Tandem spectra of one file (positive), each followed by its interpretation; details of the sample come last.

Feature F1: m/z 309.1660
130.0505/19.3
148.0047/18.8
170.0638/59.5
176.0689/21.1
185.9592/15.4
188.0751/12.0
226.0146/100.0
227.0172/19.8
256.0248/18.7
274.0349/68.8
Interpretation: Best ion formula, uncertain: C12H25N2O7+. This scan alone may not settle the call. Some main peaks are unassigned, so the spectrum may be mixed. tR 0.2 min.

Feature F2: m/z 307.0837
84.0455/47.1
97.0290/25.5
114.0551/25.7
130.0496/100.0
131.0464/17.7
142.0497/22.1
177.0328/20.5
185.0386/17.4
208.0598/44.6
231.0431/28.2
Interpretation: By mass alone: 142.0497 C6H8NO3+, 114.0551 C5H8NO2+, 97.0290 C5H5O2+. Formula: undetermined. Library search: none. tR 0.3 min.

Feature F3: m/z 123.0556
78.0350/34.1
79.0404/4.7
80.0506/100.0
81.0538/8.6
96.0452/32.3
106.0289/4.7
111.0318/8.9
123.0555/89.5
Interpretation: Best ion formula, uncertain: C6H7N2O+. This scan alone may not settle the call. tR 0.3 min.

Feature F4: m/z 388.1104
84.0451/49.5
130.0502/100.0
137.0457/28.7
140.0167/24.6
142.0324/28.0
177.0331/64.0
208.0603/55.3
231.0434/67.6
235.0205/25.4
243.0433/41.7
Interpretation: By mass alone: 137.0457 C5H5N4O+, 130.0502 C5H8NO3+. Formula: undetermined. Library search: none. tR 0.3 min.

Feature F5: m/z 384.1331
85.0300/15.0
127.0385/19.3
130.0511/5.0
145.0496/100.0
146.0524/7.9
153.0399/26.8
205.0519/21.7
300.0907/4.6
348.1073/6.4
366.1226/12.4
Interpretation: Mass differences fit H2O to 366.1226. By mass alone: 145.0496 C6H9O4+. Formula: undetermined. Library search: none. tR 0.4 min.

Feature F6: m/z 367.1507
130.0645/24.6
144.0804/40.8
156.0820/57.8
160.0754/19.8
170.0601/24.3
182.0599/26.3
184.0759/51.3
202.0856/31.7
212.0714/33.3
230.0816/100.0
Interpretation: By mass alone: 144.0804 C10H10N+. Formula: undetermined. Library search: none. tR 0.5 min.

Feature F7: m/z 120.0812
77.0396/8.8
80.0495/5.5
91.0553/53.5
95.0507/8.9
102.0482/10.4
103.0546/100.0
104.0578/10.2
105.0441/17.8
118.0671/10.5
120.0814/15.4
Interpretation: The ion is C8H10N+. This scan alone may not settle the call. tR 0.5 min.

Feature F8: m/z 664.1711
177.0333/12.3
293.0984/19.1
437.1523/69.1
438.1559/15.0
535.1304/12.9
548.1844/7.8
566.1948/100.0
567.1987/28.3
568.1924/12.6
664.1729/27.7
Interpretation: Mass differences fit H3PO4 to 566.1948, C5H7NO3 to 535.1304. Formula: undetermined. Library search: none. tR 0.7 min.

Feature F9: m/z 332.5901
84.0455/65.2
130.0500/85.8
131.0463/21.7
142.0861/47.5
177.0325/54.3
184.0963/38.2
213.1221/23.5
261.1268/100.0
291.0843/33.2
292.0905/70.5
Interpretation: By mass alone: 130.0500 C5H8NO3+. Formula: undetermined. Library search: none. tR 0.7 min.

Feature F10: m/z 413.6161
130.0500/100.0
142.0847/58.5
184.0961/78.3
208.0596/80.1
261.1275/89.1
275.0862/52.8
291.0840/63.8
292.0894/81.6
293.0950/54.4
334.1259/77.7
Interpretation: By mass alone: 130.0500 C5H8NO3+. Formula: undetermined. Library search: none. tR 0.7 min.

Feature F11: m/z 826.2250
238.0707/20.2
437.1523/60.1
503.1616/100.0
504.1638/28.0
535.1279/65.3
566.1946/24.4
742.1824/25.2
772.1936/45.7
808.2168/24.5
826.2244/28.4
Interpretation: Mass differences fit H2O to 808.2168, 3 H2O to 772.1936. Formula: undetermined. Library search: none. tR 0.8 min.

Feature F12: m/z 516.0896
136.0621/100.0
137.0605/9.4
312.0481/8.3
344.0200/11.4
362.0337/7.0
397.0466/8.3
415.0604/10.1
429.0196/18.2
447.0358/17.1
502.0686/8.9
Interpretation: C14H24N5O12P2+; most likely C14H23N5O12P2 as [M+H]+. No structure assigned. tR 0.8 min.
Annotated peaks: 447.0358 C13H15N5O9P2+• | 429.0196 C10H15N4O11P2+ | 344.0200 C11H12N3O6P2+ | 137.0605 C8H9O2+ | 136.0621 C5H6N5+
Chance of each structure for C14H23N5O12P2 [M+H]+: CC(O)C(O)COP(=O)(O)OP(=O)(O)OCC1OC(n2cnc3c(N)ncnc32)C(O)C1O (0.50) | something else (0.50)

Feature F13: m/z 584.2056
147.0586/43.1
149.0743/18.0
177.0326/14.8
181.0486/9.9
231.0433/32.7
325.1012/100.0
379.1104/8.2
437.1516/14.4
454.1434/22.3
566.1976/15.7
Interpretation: Best ion formula, uncertain: C21H38N5O10S2+. tR 1.7 min.
Annotated peaks: 566.1976 C21H36N5O9S2+ | 454.1434 C15H28N5O7S2+ | 177.0326 C5H9N2O3S+ | 149.0743 C5H13N2OS+ | 147.0586 C5H11N2OS+

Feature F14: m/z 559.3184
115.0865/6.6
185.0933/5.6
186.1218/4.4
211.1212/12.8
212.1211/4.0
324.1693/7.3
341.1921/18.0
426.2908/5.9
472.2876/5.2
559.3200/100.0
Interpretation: Best ion formula, uncertain: C23H43N8O8+. tR 2.3 min.
Annotated peaks: 559.3200 C23H43N8O8+ precursor | 472.2876 C20H38N7O6+ | 324.1693 C16H24N2O5+• | 211.1212 C11H17NO3+• | 115.0865 C5H11N2O+

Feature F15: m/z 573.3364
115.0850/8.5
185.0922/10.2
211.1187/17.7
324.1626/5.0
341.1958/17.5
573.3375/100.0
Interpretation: Best ion formula, uncertain: C24H45N8O8+. This scan alone may not settle the call. tR 2.9 min.
Annotated peaks: 573.3375 C24H45N8O8+ precursor | 341.1958 C18H29O6+ | 324.1626 C9H22N7O6+ | 185.0922 C8H13N2O3+

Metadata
Organism: Mus musculus
Mass spectrometer: impact
Method: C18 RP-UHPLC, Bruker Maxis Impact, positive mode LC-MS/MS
